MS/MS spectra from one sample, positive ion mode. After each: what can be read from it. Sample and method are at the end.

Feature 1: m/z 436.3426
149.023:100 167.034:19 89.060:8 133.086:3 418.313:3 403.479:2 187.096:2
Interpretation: C26H46NO4+; most likely C26H42O4 as [M+NH4]+. No structure assigned. Likely class: Benzene and substituted derivatives. Eluted at 5.9 min.
Candidates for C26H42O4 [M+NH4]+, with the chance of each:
- Dinonyl phthalate, CCCCCCCCCOC(=O)c1ccccc1C(=O)OCCCCCCCCC, p=10%
- dinonan-2-yl benzene-1,3-dicarboxylate, CCCCCCCC(C)OC(=O)c1cccc(C(=O)OC(C)CCCCCCC)c1, p=3%
- Di(2,6-dimethyl-4-heptyl) phthalate, CC(C)CC(CC(C)C)OC(=O)c1ccccc1C(=O)OC(CC(C)C)CC(C)C, p=3%
- not listed, p=84%
Peaks:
- 149.023 C8H5O3+
- 167.034 C8H7O4+

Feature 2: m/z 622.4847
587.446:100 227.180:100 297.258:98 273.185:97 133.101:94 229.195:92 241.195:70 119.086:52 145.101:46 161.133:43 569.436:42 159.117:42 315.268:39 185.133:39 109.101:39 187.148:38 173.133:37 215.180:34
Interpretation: Ion formula probably C40H64NO4+. Eluted at 6.0 min.
Peaks:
- 109.101 C8H13+
- 119.086 C9H11+
- 133.101 C10H13+
- 145.101 C11H13+
- 159.117 C12H15+
- 161.133 C12H17+
- 173.133 C13H17+
- 185.133 C14H17+
- 187.148 C14H19+
- 215.180 C16H23+
- 227.180 C17H23+
- 229.195 C17H25+
- 241.195 C18H25+
- 273.185 C18H25O2+
- 297.258 C22H33+
- 315.268 C22H35O+
- 569.436 C40H57O2+ (loss of 2 H2O + NH3)
- 587.446 C40H59O3+ (loss of H2O + NH3)

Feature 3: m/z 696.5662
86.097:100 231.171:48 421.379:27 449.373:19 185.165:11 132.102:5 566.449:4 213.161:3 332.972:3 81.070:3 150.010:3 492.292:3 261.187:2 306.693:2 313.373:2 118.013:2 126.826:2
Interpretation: C38H74N5O6+; most likely C38H70N4O6 as [M+NH4]+. No structure assigned. Eluted at 6.0 min.
Peaks:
- 86.097 C5H12N+
- 132.102 C6H14NO2+
- 185.165 C10H21N2O+
- 231.171 C11H23N2O3+
- 566.449 C32H60N3O5+ (loss of C6H14N2O)

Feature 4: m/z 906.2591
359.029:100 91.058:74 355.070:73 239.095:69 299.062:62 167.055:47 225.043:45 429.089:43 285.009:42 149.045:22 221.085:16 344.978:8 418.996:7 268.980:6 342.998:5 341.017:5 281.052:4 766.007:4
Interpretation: Likely siloxane background ion. Eluted at 7.6 min.

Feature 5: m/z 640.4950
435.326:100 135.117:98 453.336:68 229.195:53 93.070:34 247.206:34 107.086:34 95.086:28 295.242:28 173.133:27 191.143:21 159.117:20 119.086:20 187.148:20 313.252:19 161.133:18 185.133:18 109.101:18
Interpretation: Ion formula probably C40H66NO5+. This ion alone may not settle the call. Eluted at 6.0 min.
Peaks:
- 93.070 C7H9+
- 95.086 C7H11+
- 107.086 C8H11+
- 109.101 C8H13+
- 119.086 C9H11+
- 135.117 C10H15+
- 159.117 C12H15+
- 161.133 C12H17+
- 173.133 C13H17+
- 185.133 C14H17+
- 187.148 C14H19+
- 191.143 C13H19O+
- 229.195 C17H25+
- 247.206 C17H27O+
- 295.242 C22H31+
- 313.252 C22H33O+
- 435.326 C30H43O2+
- 453.336 C30H45O3+ (loss of C10H21NO2)

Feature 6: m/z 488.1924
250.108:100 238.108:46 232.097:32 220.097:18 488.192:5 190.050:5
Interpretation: Ion formula probably C25H30NO9+. Eluted at 5.9 min.
Peaks:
- 190.050 C10H8NO3+
- 220.097 C12H14NO3+
- 232.097 C13H14NO3+
- 238.108 C12H16NO4+
- 250.108 C13H16NO4+
- 488.192 C25H30NO9+ precursor

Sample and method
Organisms in the study include: Pseudomonas, Bacillus, Melon
Instrument: Q Exactive
Sample metadata: material: soil; treatment: Bacillus FZB42
Dataset: bacterized plants
Keywords: Bacterized plants
